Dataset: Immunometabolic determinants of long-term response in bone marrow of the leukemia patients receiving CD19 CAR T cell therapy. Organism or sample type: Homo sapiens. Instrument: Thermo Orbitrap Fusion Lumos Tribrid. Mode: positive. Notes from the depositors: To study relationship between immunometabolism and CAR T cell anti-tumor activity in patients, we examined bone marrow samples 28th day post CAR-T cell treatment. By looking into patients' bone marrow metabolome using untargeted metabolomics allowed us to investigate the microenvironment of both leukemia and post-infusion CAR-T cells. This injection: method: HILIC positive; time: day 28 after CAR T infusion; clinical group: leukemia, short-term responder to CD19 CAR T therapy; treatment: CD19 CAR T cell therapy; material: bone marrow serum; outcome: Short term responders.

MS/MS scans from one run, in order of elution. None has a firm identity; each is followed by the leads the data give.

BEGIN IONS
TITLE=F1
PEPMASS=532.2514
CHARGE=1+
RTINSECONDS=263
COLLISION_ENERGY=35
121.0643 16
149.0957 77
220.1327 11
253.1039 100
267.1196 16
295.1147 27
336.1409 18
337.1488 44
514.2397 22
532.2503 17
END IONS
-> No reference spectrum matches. Ranked ion formulas (unconfirmed): C26H39NNaO9+ (score 0.69, explains 96%); C32H38NO4S+ (score 0.27, explains 96%). If right, neutral C26H39NO9, [M+Na]+. If C26H39NNaO9+: fragments: 514.2397 C26H37NNaO8+, 337.1488 C14H25O9+, 336.1409 C15H23NNaO6+, 295.1147 C13H20NaO6+, 267.1196 C12H20NaO5+, 253.1039 C11H18NaO5+, 220.1327 C13H18NO2+, 149.0957 C10H13O+, 121.0643 C8H9O+. Neutral losses: H2O to 514.2397.

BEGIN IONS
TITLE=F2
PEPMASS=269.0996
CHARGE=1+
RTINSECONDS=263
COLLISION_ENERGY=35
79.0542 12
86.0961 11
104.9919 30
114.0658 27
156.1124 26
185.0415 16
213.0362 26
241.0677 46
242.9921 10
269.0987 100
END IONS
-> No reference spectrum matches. No confident formula. Neutral losses: C2H4 to 241.0677, C4H8 to 213.0362. Fragments with one fitting formula: 156.1124 C7H14N3O+, 114.0658 C4H8N3O+, 86.0961 C5H12N+, 79.0542 C6H7+. Often a marker: 86.0961 (leucine or isoleucine immonium); isomers are possible.

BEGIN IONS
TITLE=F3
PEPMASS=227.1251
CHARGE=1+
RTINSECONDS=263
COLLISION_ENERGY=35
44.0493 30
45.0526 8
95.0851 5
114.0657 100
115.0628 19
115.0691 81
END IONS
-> Ion formula probably C8H15N6O2+.
Peak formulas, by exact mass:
44.0493 = C2H6N+
114.0657 = C4H8N3O+

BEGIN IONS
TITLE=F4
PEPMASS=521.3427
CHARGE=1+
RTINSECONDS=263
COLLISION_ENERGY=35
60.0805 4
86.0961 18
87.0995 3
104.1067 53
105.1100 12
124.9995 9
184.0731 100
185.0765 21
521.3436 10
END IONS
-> Probably LPC 18:2, C26H50NO7P, as [M+H]+. The selected precursor is its M+1 isotope peak.

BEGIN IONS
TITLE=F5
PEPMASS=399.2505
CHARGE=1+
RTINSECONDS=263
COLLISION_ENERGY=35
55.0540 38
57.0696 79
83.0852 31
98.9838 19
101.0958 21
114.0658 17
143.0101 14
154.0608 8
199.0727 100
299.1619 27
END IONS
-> Tentatively Tri(butoxyethyl)phosphate, CCCCOCCOP(=O)(OCCOCCCC)OCCOCCCC (C18H39O7P, [M+H]+).
Chance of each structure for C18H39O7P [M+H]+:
0.54 Tri(butoxyethyl)phosphate, CCCCOCCOP(=O)(OCCOCCCC)OCCOCCCC
0.46 not listed
Peak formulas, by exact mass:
55.0540 = C4H7+
57.0696 = C4H9+
83.0852 = C6H11+
98.9838 = H4O4P+
101.0958 = C6H13O+
143.0101 = C2H8O5P+
199.0727 = C6H16O5P+

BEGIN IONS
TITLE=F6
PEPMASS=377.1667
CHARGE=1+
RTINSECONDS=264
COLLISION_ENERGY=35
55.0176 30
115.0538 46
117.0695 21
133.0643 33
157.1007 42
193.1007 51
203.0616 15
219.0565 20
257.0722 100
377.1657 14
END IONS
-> Ion formula probably C24H26O2P+.

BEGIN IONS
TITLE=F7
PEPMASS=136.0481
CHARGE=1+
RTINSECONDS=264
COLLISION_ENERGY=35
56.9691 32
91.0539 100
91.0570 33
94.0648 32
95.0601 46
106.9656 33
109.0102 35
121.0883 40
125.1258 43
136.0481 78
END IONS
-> Composition C4H7N3NaO+; not identified further. Another ion of the same compound would help confirm this. Some main peaks are unassigned, so the spectrum may be mixed.

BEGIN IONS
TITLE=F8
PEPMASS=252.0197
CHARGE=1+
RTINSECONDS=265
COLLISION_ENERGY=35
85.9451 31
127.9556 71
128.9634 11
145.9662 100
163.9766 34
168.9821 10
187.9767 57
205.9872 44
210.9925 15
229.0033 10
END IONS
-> Likely inorganic or metal-containing ion.

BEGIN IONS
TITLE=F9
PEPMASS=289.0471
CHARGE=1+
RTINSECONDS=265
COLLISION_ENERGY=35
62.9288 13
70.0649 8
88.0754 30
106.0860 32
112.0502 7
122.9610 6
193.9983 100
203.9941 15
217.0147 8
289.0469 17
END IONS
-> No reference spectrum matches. No confident formula. Fragments with one fitting formula: 88.0754 C4H10NO+, 70.0649 C4H8N+.

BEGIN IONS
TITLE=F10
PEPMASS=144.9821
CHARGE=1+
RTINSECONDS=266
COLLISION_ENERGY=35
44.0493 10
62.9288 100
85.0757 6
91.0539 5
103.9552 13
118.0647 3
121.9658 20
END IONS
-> Likely inorganic or metal-containing ion. A better scan would help confirm this.

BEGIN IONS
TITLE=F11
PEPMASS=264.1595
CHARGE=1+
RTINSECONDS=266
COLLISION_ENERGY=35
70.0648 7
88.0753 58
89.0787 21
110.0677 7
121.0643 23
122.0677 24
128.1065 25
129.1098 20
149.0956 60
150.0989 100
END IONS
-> C15H22NO3+; most likely C15H21NO3 as [M+H]+. No structure assigned.
Chance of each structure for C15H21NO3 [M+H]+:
0.27 1-(4-methoxyphenyl)-2-methyl-2-morpholin-4-ylpropan-1-one, COc1ccc(C(=O)C(C)(C)N2CCOCC2)cc1
0.05 1-(3-methoxyphenyl)-2-methyl-2-morpholin-4-ylpropan-1-one, COc1cccc(C(=O)C(C)(C)N2CCOCC2)c1
0.04 2-(4-methoxyphenyl)-2-methyl-1-morpholin-4-ylpropan-1-one, COc1ccc(C(C)(C)C(=O)N2CCOCC2)cc1
0.64 not listed
Peak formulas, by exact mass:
70.0648 = C4H8N+
88.0753 = C4H10NO+
121.0643 = C8H9O+
128.1065 = C7H14NO+
149.0956 = C10H13O+

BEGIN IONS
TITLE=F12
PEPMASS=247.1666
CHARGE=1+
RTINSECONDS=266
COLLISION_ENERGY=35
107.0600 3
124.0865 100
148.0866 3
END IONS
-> Ion formula probably C12H19N6+.
Peak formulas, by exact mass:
124.0865 = C6H10N3+

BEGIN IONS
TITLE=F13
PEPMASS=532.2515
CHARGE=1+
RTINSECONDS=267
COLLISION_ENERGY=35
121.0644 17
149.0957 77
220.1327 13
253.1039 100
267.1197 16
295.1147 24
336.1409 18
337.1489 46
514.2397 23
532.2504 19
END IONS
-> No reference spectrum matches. Ranked ion formulas (unconfirmed): C26H39NNaO9+ (score 0.69, explains 96%); C32H38NO4S+ (score 0.29, explains 96%). If right, neutral C26H39NO9, [M+Na]+. If C26H39NNaO9+: fragments: 514.2397 C26H37NNaO8+, 337.1489 C14H25O9+, 336.1409 C15H23NNaO6+, 295.1147 C13H20NaO6+, 267.1197 C12H20NaO5+, 253.1039 C11H18NaO5+, 220.1327 C13H18NO2+, 149.0957 C10H13O+, 121.0644 C8H9O+. Neutral losses: H2O to 514.2397.

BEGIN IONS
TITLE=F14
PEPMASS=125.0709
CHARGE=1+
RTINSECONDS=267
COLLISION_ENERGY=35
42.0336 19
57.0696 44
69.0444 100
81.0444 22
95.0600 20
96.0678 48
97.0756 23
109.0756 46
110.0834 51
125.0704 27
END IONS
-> C6H9N2O+; most likely C6H8N2O as [M+H]+. No structure assigned. The spectrum may be mixed.
Chance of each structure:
0.09 Cn1cnc(CC=O)c1 as [M+H]+
0.07 1-(1H-imidazol-3-ium-3-yl)propan-2-one, CC(=O)C[n+]1cc[nH]c1 as [M+H]+
0.84 not listed
Peak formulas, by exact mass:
42.0336 = C2H4N+ (C4H5NO lost)
57.0696 = C4H9+ (C2N2O lost)
69.0444 = C3H5N2+ (C3H4O lost)
81.0444 = C4H5N2+ (C2H4O lost)
95.0600 = C5H7N2+ (CH2O lost)
97.0756 = C5H9N2+ (CO lost)
125.0704 = C6H9N2O+ (precursor)

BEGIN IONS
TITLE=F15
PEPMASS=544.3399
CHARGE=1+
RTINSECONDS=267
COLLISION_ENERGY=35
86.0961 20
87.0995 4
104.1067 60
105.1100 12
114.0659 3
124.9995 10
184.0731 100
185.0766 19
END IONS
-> A weak lead: LPC 20:4, C28H50NO7P, [M+H]+.
Peak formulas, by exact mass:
86.0961 = C5H12N+
104.1067 = C5H14NO+
124.9995 = C2H6O4P+
184.0731 = C5H15NO4P+

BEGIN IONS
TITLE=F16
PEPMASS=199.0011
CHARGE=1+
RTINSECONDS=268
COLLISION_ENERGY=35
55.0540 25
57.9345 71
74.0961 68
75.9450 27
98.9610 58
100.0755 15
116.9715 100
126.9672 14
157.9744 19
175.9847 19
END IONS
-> Likely inorganic or metal-containing ion.

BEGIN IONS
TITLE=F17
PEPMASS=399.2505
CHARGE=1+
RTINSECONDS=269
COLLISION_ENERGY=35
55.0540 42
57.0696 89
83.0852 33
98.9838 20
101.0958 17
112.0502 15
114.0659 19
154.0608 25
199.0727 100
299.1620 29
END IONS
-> Tentatively Tri(butoxyethyl)phosphate, CCCCOCCOP(=O)(OCCOCCCC)OCCOCCCC (C18H39O7P, [M+H]+). Likely class: Organic phosphoric acids and derivatives.
Chance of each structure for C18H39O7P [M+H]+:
0.54 Tri(butoxyethyl)phosphate, CCCCOCCOP(=O)(OCCOCCCC)OCCOCCCC
0.46 not listed
Peak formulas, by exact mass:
55.0540 = C4H7+
57.0696 = C4H9+
83.0852 = C6H11+
98.9838 = H4O4P+
101.0958 = C6H13O+
199.0727 = C6H16O5P+

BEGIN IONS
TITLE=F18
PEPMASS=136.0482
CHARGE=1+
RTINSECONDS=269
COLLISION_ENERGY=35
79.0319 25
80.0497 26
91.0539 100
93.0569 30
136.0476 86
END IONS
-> Composition C4H7N3NaO+; not identified further. Another ion of the same compound would help confirm this.

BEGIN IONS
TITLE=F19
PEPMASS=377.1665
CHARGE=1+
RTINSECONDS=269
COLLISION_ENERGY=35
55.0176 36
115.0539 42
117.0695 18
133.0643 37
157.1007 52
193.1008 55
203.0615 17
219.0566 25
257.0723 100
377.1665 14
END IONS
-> Ion formula probably C24H26O2P+.

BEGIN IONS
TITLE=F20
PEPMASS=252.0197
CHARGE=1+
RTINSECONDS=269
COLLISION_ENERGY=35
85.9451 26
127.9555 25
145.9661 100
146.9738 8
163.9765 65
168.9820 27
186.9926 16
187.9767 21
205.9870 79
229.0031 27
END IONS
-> Likely inorganic or metal-containing ion.

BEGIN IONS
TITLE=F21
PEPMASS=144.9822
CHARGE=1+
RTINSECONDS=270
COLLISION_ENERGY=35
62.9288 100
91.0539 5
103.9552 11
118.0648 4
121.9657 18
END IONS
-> Likely inorganic or metal-containing ion.

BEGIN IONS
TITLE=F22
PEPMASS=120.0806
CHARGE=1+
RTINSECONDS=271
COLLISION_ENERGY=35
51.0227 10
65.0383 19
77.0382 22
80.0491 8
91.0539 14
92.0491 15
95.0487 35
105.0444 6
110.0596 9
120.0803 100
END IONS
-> Composition C8H10N+; not identified further. Likely class: Pyridines and derivatives.
Peak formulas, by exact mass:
51.0227 = C4H3+ (C4H7N lost)
65.0383 = C5H5+ (C3H5N lost)
77.0382 = C6H5+ (C2H5N lost)
80.0491 = C5H6N+ (C3H4 lost)
91.0539 = C7H7+ (CH3N lost)
92.0491 = C6H6N+ (C2H4 lost)
120.0803 = C8H10N+ (precursor)

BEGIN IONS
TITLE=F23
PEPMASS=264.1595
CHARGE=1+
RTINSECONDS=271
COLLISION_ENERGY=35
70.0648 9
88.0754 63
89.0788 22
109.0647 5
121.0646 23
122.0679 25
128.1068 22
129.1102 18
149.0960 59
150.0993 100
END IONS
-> C15H22NO3+; most likely C15H21NO3 as [M+H]+. No structure assigned.
Chance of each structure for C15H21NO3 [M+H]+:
0.27 1-(4-methoxyphenyl)-2-methyl-2-morpholin-4-ylpropan-1-one, COc1ccc(C(=O)C(C)(C)N2CCOCC2)cc1
0.05 1-(3-methoxyphenyl)-2-methyl-2-morpholin-4-ylpropan-1-one, COc1cccc(C(=O)C(C)(C)N2CCOCC2)c1
0.04 2-(4-methoxyphenyl)-2-methyl-1-morpholin-4-ylpropan-1-one, COc1ccc(C(C)(C)C(=O)N2CCOCC2)cc1
0.64 not listed
Peak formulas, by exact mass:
70.0648 = C4H8N+
88.0754 = C4H10NO+
109.0647 = C7H9O+
121.0646 = C8H9O+
128.1068 = C7H14NO+
149.0960 = C10H13O+

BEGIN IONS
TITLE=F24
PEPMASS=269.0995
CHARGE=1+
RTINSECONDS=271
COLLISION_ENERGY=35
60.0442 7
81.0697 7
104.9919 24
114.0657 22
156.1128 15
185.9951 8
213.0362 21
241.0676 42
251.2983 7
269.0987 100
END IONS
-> Tentatively 2,4-Diethyl-thioxanthen-9-one, CCc1cc(CC)c2sc3ccccc3c(=O)c2c1 (C17H16OS, [M+H]+).

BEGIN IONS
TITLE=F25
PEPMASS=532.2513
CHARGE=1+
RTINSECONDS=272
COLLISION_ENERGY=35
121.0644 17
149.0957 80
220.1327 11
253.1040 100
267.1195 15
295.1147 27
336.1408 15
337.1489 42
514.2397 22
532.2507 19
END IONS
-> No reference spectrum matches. Ranked ion formulas (unconfirmed): C26H39NNaO9+ (score 0.61, explains 96%); C32H38NO4S+ (score 0.12, explains 96%). If right, neutral C26H39NO9, [M+Na]+. If C26H39NNaO9+: peaks explained: 514.2397 C26H37NNaO8+, 337.1489 C14H25O9+, 336.1408 C15H23NNaO6+, 295.1147 C13H20NaO6+, 267.1195 C12H20NaO5+, 253.1040 C11H18NaO5+, 220.1327 C13H18NO2+, 149.0957 C10H13O+, 121.0644 C8H9O+. Neutral losses: H2O to 514.2397.

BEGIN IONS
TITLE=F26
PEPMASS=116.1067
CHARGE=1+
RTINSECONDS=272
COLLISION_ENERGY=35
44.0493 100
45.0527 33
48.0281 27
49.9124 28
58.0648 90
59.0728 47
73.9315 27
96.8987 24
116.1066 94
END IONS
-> Ion formula probably C6H14NO+. The spectrum may be mixed.
Peak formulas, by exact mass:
44.0493 = C2H6N+ (C4H8O lost)
58.0648 = C3H8N+ (C3H6O lost)
116.1066 = C6H14NO+ (precursor)

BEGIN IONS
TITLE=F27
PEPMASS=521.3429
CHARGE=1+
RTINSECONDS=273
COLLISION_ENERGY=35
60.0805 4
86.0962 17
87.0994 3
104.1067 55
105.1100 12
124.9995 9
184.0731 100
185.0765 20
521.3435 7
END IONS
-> Probably LPC 18:2, C26H50NO7P, as [M+H]+. The selected precursor is its M+1 isotope peak.

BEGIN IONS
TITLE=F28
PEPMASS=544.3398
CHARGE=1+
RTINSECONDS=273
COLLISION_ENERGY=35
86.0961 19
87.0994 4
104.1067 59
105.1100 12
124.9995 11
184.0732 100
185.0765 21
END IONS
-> A weak lead: LPC 20:4, C28H50NO7P, [M+H]+.
Peak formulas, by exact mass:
86.0961 = C5H12N+
104.1067 = C5H14NO+
124.9995 = C2H6O4P+
184.0732 = C5H15NO4P+

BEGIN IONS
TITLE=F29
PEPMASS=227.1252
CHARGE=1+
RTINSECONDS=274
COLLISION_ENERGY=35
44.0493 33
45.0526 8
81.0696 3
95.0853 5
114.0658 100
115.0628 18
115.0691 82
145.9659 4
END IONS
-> Ion formula probably C8H15N6O2+.
Peak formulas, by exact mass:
44.0493 = C2H6N+
114.0658 = C4H8N3O+

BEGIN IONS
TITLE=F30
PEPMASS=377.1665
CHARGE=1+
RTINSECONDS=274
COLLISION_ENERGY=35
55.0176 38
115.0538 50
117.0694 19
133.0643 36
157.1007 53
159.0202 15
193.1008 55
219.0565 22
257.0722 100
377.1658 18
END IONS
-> Ion formula probably C24H26O2P+.
